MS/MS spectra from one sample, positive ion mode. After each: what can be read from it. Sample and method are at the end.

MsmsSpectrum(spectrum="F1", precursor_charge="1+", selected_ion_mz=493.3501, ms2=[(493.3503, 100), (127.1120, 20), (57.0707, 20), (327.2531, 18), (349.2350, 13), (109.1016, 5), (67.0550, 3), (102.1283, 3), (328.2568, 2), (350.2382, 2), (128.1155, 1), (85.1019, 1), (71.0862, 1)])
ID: Best ion formula, uncertain: C27H50NaO6+. Elutes at 275 s.
Peak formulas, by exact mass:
  m/z 57.0707 C4H9+
  m/z 67.0550 C5H7+
  m/z 85.1019 C6H13+
  m/z 109.1016 C8H13+
  m/z 127.1120 C8H15O+
  m/z 349.2350 C19H34NaO4+
  m/z 493.3503 precursor

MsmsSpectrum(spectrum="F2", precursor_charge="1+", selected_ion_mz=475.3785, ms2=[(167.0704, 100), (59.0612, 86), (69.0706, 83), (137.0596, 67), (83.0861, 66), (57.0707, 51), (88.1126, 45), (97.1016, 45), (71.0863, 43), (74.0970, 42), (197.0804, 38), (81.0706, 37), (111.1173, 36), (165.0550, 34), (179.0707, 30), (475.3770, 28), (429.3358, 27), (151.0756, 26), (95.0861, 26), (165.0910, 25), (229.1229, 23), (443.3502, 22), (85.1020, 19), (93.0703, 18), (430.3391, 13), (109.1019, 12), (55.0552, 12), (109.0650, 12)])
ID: Best ion formula, uncertain: C30H51O4+. This ion alone may not settle the call. Elutes at 272 s.
Peak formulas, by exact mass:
  m/z 55.0552 C4H7+
  m/z 57.0707 C4H9+
  m/z 69.0706 C5H9+
  m/z 71.0863 C5H11+
  m/z 81.0706 C6H9+
  m/z 83.0861 C6H11+
  m/z 85.1020 C6H13+
  m/z 93.0703 C7H9+
  m/z 95.0861 C7H11+
  m/z 97.1016 C7H13+
  m/z 109.0650 C7H9O+
  m/z 109.1019 C8H13+
  m/z 111.1173 C8H15+
  m/z 137.0596 C8H9O2+
  m/z 151.0756 C9H11O2+
  m/z 165.0550 C9H9O3+
  m/z 165.0910 C10H13O2+
  m/z 167.0704 C9H11O3+
  m/z 179.0707 C10H11O3+
  m/z 197.0804 C10H13O4+
  m/z 229.1229 C15H17O2+
  m/z 429.3358 C28H45O3+
  m/z 475.3770 precursor

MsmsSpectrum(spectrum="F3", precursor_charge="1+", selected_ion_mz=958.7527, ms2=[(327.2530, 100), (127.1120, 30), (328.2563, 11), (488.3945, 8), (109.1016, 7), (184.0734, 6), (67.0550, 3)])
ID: Best ion formula, uncertain: C54H104NO12+. Elutes at 278 s.
Peak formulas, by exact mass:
  m/z 109.1016 C8H13+
  m/z 127.1120 C8H15O+
  m/z 327.2530 C19H35O4+
  m/z 488.3945 C27H54NO6+

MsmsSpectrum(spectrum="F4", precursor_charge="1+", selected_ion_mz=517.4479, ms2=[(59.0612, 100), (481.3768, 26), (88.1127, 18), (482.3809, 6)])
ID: Small ions: 88.1127 C5H14N+, 59.0612 C2H7N2+. Candidate ion formulas, none certain: C36H57N2+ (61% of fragment height). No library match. Elutes at 274 s.

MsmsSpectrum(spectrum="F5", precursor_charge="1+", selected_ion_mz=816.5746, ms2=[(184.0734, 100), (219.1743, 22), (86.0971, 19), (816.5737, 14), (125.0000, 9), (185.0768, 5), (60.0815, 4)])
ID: Best ion formula, uncertain: C44H83NO10P+. Likely class: Glycerophospholipids. Elutes at 271 s.
Peak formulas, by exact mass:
  m/z 86.0971 C5H12N+
  m/z 125.0000 C2H6O4P+
  m/z 219.1743 C15H23O+
  m/z 816.5737 precursor

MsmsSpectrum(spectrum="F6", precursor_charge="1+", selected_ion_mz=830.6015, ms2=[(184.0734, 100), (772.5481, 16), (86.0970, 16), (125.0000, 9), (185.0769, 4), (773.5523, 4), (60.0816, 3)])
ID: Best ion formula, uncertain: C49H85NO7P+. Elutes at 270 s.
Peak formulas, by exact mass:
  m/z 86.0970 C5H12N+
  m/z 125.0000 C2H6O4P+
  m/z 772.5481 C46H77O7P+•

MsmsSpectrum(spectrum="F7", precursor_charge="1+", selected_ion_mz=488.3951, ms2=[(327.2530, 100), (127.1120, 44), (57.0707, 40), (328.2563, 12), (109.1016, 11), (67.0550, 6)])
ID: Best ion formula, uncertain: C27H54NO6+. Elutes at 275 s.
Peak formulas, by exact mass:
  m/z 57.0707 C4H9+
  m/z 67.0550 C5H7+
  m/z 109.1016 C8H13+
  m/z 127.1120 C8H15O+
  m/z 327.2530 C19H35O4+

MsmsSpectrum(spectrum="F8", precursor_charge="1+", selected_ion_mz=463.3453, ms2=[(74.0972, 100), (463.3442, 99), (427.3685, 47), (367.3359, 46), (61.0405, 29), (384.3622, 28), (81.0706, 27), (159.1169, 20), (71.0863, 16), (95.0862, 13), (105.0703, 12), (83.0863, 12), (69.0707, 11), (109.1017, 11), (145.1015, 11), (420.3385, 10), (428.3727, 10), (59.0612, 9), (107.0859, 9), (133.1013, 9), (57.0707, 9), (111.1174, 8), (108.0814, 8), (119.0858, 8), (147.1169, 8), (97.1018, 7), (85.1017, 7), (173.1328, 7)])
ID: Mass differences fit HCl to 427.3685. Small ions: 173.1328 C13H17+, 159.1169 C12H15+, 147.1169 C11H15+, 145.1015 C11H13+, 133.1013 C10H13+, 119.0858 C9H11+, 111.1174 C8H15+, 109.1017 C8H13+, 108.0814 C7H10N+, 107.0859 C8H11+, 105.0703 C8H9+, 97.1018 C7H13+, 95.0862 C7H11+, 85.1017 C6H13+, 83.0863 C6H11+, 81.0706 C6H9+, 74.0972 C4H12N+, 71.0863 C5H11+, 69.0707 C5H9+, 59.0612 C2H7N2+, 57.0707 C4H9+. Formula: undetermined. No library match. Elutes at 272 s.

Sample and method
Organism: Homo sapiens
Study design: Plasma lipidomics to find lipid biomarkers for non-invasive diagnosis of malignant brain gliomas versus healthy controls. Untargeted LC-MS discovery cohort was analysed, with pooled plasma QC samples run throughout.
Material: plasma
Extract: chloroform/methanol (2:1)
Study: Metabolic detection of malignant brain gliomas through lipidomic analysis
Keywords: Malignant brain gliomas, Lipidomics
